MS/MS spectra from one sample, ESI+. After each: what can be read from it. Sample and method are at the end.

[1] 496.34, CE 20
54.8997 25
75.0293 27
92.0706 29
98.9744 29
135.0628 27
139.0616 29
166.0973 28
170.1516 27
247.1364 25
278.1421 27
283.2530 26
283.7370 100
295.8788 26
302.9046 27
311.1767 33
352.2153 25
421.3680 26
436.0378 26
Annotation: No formula scored well. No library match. Eluted at 9.8 min.

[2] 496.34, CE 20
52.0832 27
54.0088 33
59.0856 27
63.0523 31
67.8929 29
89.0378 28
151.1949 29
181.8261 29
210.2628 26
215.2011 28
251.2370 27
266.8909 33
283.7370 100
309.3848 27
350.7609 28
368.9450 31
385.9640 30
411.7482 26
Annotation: No formula scored well. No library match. Eluted at 10.8 min.

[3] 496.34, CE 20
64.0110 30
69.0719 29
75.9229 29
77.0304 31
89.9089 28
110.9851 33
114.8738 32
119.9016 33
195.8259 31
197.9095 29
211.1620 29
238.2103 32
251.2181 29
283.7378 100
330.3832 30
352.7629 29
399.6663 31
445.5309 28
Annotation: No formula scored well. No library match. Eluted at 12.3 min.

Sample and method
Source: Homo sapiens
Acquired on: Thermo LTQ XL
Sample metadata: material: lung tissue; method: reversed phase C18 UPLC, LTQ XL; run type: standard; chromatography: Reversed phase; ACQUITY UPLC BEH C18 (50 x 2.1mm,1.7um)
Data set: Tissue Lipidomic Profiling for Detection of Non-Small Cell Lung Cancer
